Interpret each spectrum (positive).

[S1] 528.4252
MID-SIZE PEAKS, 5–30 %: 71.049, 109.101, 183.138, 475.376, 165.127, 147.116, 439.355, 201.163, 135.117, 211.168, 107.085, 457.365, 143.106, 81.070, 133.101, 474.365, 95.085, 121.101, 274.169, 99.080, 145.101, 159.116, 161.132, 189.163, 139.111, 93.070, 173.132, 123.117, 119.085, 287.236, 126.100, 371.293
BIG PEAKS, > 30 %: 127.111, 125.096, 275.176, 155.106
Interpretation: Tentative composition C30H58NO6+. This ion alone may not settle the call. RT 377 s.
Fragment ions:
- 475.376 = C30H51O4+ (2 H2O + NH3 lost)
- 457.365 = C30H49O3+ (H9NO3 lost)
- 439.355 = C30H47O2+ (H11NO4 lost)
- 287.236 = C20H31O+
- 211.168 = C13H23O2+
- 201.163 = C15H21+
- 189.163 = C14H21+
- 183.138 = C11H19O2+
- 173.132 = C13H17+
- 165.127 = C11H17O+
- 161.132 = C12H17+
- 159.116 = C12H15+
- 155.106 = C9H15O2+
- 147.116 = C11H15+
- 145.101 = C11H13+
- 143.106 = C8H15O2+
- 139.111 = C9H15O+
- 135.117 = C10H15+
- 133.101 = C10H13+
- 127.111 = C8H15O+
- 125.096 = C8H13O+
- 123.117 = C9H15+
- 119.085 = C9H11+
- 109.101 = C8H13+
- 107.085 = C8H11+
- 99.080 = C6H11O+
- 95.085 = C7H11+
- 93.070 = C7H9+
- 81.070 = C6H9+
- 71.049 = C4H7O+

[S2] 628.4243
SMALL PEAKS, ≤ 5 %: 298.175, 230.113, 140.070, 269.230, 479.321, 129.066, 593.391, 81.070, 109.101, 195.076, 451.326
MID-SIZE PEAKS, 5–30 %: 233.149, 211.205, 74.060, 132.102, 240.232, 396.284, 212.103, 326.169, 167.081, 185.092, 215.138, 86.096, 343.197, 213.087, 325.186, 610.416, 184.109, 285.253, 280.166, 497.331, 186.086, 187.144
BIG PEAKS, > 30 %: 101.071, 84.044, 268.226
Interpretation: Low-mass fragments fit 167.081 C8H11N2O2+, 132.102 C6H14NO2+, 101.071 C4H9N2O+, 86.096 C5H12N+, 84.044 C4H6NO+, 74.060 C3H8NO+. Possible markers: 84.044 (glutamate or glutamine fragment). Ranked ion formulas (unconfirmed): C31H58N5O8+ 0.24. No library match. RT 379 s.

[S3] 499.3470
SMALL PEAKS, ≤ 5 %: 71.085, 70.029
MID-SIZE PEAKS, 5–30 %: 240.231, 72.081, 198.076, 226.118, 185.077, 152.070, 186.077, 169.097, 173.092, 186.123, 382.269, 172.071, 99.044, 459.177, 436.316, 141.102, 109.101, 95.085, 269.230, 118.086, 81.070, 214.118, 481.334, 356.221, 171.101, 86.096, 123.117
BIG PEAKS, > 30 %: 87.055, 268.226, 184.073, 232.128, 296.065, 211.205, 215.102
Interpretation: Low-mass fragments fit 173.092 C7H13N2O3+, 172.071 C6H10N3O3+, 171.101 C9H15O3+, 169.097 C8H13N2O2+, 152.070 C8H10NO2+, 141.102 C7H13N2O+, 123.117 C9H15+, 118.086 C5H12NO2+, 109.101 C8H13+, 99.044 C5H7O2+, 95.085 C7H11+, 87.055 C3H7N2O+, 86.096 C5H12N+, 81.070 C6H9+, 72.081 C4H10N+. No formula scored well. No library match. RT 380 s.

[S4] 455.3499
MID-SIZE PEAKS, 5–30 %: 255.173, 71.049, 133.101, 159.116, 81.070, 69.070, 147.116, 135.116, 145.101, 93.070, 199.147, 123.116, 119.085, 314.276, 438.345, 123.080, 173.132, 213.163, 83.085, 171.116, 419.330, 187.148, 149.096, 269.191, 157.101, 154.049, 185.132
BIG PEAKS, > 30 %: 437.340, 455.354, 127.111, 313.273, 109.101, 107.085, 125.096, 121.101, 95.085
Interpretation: Precursor loses H2O to 437.340, 2 H2O to 419.330. Low-mass fragments fit 173.132 C13H17+, 171.116 C13H15+, 159.116 C12H15+, 157.101 C12H13+, 154.049 C7H8NO3+, 149.096 C10H13O+, 147.116 C11H15+, 145.101 C11H13+, 135.116 C10H15+, 133.101 C10H13+, 127.111 C8H15O+, 125.096 C8H13O+, 123.116 C9H15+, 123.080 C8H11O+, 119.085 C9H11+, 109.101 C8H13+, 107.085 C8H11+, 95.085 C7H11+, 93.070 C7H9+, 83.085 C6H11+, 81.070 C6H9+, 71.049 C4H7O+, 69.070 C5H9+. No formula scored well. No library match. RT 384 s.

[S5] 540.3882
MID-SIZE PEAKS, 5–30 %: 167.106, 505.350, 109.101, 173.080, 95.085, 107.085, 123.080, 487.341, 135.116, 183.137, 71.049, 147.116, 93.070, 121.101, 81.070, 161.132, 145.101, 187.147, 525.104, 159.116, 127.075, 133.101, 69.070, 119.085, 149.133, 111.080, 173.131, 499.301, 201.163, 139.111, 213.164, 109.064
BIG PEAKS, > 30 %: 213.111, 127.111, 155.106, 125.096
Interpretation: Tentative composition C30H54NO7+. RT 399 s.
Fragment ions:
- 505.350 = C30H49O6+ (H2O + NH3 lost)
- 487.341 = C30H47O5+ (2 H2O + NH3 lost)
- 213.164 = C16H21+
- 213.111 = C11H17O4+
- 201.163 = C15H21+
- 187.147 = C14H19+
- 183.137 = C11H19O2+
- 173.131 = C13H17+
- 173.080 = C8H13O4+
- 167.106 = C10H15O2+
- 161.132 = C12H17+
- 159.116 = C12H15+
- 155.106 = C9H15O2+
- 149.133 = C11H17+
- 147.116 = C11H15+
- 145.101 = C11H13+
- 139.111 = C9H15O+
- 135.116 = C10H15+
- 133.101 = C10H13+
- 127.111 = C8H15O+
- 127.075 = C7H11O2+
- 125.096 = C8H13O+
- 123.080 = C8H11O+
- 119.085 = C9H11+
- 111.080 = C7H11O+
- 109.101 = C8H13+
- 109.064 = C7H9O+
- 107.085 = C8H11+
- 95.085 = C7H11+
- 93.070 = C7H9+
- 81.070 = C6H9+
- 71.049 = C4H7O+
- 69.070 = C5H9+

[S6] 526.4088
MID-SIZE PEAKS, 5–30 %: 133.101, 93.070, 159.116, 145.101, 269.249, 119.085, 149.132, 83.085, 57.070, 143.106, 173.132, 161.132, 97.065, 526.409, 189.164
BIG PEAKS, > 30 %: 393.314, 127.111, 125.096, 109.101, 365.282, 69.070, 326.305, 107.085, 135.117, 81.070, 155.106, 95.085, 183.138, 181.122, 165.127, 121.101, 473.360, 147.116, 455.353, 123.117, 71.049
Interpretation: Tentative composition C30H56NO6+. RT 430 s.
Fragment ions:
- 526.409 = precursor
- 473.360 = C30H49O4+ (2 H2O + NH3 lost)
- 393.314 = C28H41O+
- 326.305 = C20H40NO2+
- 189.164 = C14H21+
- 183.138 = C11H19O2+
- 181.122 = C11H17O2+
- 173.132 = C13H17+
- 165.127 = C11H17O+
- 161.132 = C12H17+
- 159.116 = C12H15+
- 155.106 = C9H15O2+
- 149.132 = C11H17+
- 147.116 = C11H15+
- 145.101 = C11H13+
- 143.106 = C8H15O2+
- 135.117 = C10H15+
- 133.101 = C10H13+
- 127.111 = C8H15O+
- 125.096 = C8H13O+
- 123.117 = C9H15+
- 119.085 = C9H11+
- 109.101 = C8H13+
- 107.085 = C8H11+
- 97.065 = C6H9O+
- 95.085 = C7H11+
- 93.070 = C7H9+
- 83.085 = C6H11+
- 81.070 = C6H9+
- 71.049 = C4H7O+
- 69.070 = C5H9+
- 57.070 = C4H9+

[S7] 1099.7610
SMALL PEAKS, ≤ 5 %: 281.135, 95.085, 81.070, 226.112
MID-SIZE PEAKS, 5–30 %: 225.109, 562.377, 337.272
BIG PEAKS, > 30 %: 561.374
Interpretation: The ion is C62H108NaO14+. This ion alone may not settle the call. Some main peaks are unassigned, so the spectrum may be mixed. RT 474 s.

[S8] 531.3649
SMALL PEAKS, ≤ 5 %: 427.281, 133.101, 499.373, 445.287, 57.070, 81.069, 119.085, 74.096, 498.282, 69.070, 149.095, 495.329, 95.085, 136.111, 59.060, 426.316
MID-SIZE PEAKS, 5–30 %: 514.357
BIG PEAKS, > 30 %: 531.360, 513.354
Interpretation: Precursor loses H2O to 513.354. Low-mass fragments fit 133.101 C10H13+. Ranked ion formulas (unconfirmed): C31H48N4NaO2+ 0.09. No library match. RT 474 s.

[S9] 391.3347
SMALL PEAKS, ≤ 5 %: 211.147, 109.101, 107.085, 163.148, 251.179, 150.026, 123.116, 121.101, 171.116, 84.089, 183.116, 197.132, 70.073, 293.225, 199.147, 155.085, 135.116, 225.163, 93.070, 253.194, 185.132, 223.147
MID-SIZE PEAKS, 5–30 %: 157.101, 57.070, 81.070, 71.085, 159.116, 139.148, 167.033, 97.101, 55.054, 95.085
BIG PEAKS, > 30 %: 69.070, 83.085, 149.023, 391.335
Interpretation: Tentative composition C29H43+. RT 483 s.
Fragment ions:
- 391.335 = precursor
- 211.147 = C16H19+
- 159.116 = C12H15+
- 157.101 = C12H13+
- 139.148 = C10H19+
- 109.101 = C8H13+
- 107.085 = C8H11+
- 97.101 = C7H13+
- 95.085 = C7H11+
- 83.085 = C6H11+
- 81.070 = C6H9+
- 71.085 = C5H11+
- 69.070 = C5H9+
- 57.070 = C4H9+
- 55.054 = C4H7+
Candidates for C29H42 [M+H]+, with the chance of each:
- CCC(C=CC(C)C1CCC2C3=C(CCC21C)C1(C)CC=CC=C1C=C3)C(C)C (0.10)
- none of these (0.90)

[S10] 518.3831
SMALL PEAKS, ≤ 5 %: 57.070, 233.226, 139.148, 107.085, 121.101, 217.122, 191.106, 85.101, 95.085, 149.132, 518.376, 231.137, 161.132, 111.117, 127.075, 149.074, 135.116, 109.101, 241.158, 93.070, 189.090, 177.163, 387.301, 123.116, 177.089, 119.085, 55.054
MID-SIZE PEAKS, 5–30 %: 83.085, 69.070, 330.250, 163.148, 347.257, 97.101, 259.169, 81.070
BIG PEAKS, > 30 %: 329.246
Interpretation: Ranked ion formulas (unconfirmed): C31H52NO5+ 0.82. If C31H52NO5+: fragment formulas: 347.257 C22H35O3+, 329.246 C22H33O2+, 259.169 C17H23O2+, 233.226 C17H29+, 163.148 C12H19+, 139.148 C10H19+, 97.101 C7H13+, 83.085 C6H11+, 81.070 C6H9+, 69.070 C5H9+, 57.070 C4H9+. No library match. RT 490 s.

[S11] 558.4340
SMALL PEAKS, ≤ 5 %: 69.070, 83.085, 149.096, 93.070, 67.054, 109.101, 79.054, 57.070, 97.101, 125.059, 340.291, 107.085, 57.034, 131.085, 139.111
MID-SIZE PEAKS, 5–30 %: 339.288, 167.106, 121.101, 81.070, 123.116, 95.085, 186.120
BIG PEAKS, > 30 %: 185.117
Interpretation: Ranked ion formulas (unconfirmed): C31H60NO7+ 0.82. If C31H60NO7+: fragments: 339.288 C21H39O3+, 185.117 C10H17O3+, 167.106 C10H15O2+, 149.096 C10H13O+, 123.116 C9H15+, 95.085 C7H11+, 93.070 C7H9+, 83.085 C6H11+, 81.070 C6H9+, 69.070 C5H9+. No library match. RT 501 s.

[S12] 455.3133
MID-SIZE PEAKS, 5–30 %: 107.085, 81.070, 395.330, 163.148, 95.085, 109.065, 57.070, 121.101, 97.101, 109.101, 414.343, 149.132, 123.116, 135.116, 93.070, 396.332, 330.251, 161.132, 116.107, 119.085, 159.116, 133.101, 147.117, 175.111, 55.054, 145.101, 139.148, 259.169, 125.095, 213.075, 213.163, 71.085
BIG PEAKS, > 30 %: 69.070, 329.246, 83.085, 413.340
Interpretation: Tentative composition C29H43O4+. A better scan would help confirm this. RT 522 s.
Fragment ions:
- 329.246 = C22H33O2+
- 259.169 = C17H23O2+
- 213.163 = C16H21+
- 175.111 = C12H15O+
- 163.148 = C12H19+
- 161.132 = C12H17+
- 159.116 = C12H15+
- 149.132 = C11H17+
- 147.117 = C11H15+
- 145.101 = C11H13+
- 139.148 = C10H19+
- 135.116 = C10H15+
- 133.101 = C10H13+
- 125.095 = C8H13O+
- 123.116 = C9H15+
- 119.085 = C9H11+
- 109.101 = C8H13+
- 109.065 = C7H9O+
- 107.085 = C8H11+
- 97.101 = C7H13+
- 95.085 = C7H11+
- 93.070 = C7H9+
- 83.085 = C6H11+
- 81.070 = C6H9+
- 71.085 = C5H11+
- 69.070 = C5H9+
- 57.070 = C4H9+
- 55.054 = C4H7+

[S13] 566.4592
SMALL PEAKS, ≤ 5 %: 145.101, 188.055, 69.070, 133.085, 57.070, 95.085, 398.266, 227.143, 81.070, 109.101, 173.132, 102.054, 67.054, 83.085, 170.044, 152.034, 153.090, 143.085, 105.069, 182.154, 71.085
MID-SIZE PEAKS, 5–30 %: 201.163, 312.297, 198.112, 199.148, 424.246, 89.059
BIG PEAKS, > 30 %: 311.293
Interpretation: [M+NH4]+ of C30H60O8; a weak lead is CCCCCCCCCCCCCCCCCC(=O)OCCOCCOCCOCCOCCOCCO or something close to it. Class: Fatty Acyls. RT 544 s.
Fragment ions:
- 311.293 = C20H39O2+
- 201.163 = C15H21+
- 199.148 = C15H19+
- 198.112 = C10H16NO3+
Candidates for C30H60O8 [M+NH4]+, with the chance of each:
- CCCCCCCCCCCCCCCCCC(=O)OCCOCCOCCOCCOCCOCCO (0.53)
- none of these (0.47)

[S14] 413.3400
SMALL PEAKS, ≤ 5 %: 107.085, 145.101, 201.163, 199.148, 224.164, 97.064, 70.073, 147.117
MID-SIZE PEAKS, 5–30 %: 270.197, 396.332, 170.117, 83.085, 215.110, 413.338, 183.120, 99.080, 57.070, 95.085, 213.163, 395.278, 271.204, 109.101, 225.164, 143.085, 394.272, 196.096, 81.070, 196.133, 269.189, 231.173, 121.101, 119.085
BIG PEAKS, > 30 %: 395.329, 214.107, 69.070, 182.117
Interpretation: Likely formula C28H44O2 ([M+H]+, ion C28H45O2+). RT 544 s.
Fragment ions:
- 413.338 = precursor
- 395.329 = C28H43O+ (H2O lost)
- 270.197 = C19H26O+•
- 269.189 = C19H25O+
- 231.173 = C16H23O+
- 225.164 = C17H21+
- 213.163 = C16H21+
- 201.163 = C15H21+
- 199.148 = C15H19+
- 147.117 = C11H15+
- 145.101 = C11H13+
- 143.085 = C11H11+
- 119.085 = C9H11+
- 109.101 = C8H13+
- 107.085 = C8H11+
- 99.080 = C6H11O+
- 97.064 = C6H9O+
- 95.085 = C7H11+
- 83.085 = C6H11+
- 81.070 = C6H9+
- 69.070 = C5H9+
- 57.070 = C4H9+
Candidates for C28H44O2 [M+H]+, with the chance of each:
- 1alpha-hydroxyvitamin D2, C=C1C(=CC=C2CCCC3(C)C2CCC3C(C)C=CC(C)C(C)C)CC(O)CC1O (0.21)
- CC(C)C(C)C=CC(C)C1CCC2C3CC(O)C4=CC(=O)CCC4(C)C3CCC12C (0.06)
- 5,6-Epoxyergosterol, CC(C)C(C)C=CC(C)C1CCC2C3=CC4OC45CC(O)CCC5(C)C3CCC21C (0.03)
- CC(C)C(C)C=CC(C)C1CCC2C3=CC(=O)C4(O)CCCCC4(C)C3CCC21C (in silico) (0.03)
- none of these (0.67)

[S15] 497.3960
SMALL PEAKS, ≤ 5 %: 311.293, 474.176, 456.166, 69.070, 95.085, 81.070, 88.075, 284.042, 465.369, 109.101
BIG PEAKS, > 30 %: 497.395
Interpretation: Tentative composition C31H54NaO3+. This ion alone may not settle the call. RT 560 s.
Fragment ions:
- 497.395 = precursor
- 465.369 = C30H50NaO2+ (CH4O lost)
- 311.293 = C20H39O2+
- 109.101 = C8H13+
- 95.085 = C7H11+
- 81.070 = C6H9+
- 69.070 = C5H9+

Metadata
Species: Alternaria
Instrument: Q Exactive
Preparation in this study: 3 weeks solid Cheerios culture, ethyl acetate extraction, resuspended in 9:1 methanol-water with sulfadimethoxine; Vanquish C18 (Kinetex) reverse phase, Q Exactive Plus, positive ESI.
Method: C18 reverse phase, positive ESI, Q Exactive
Material: fungal culture extract
Extract: ethyl acetate
Time: 3 weeks
Project: Chemical and Genetic Fungal Diversity
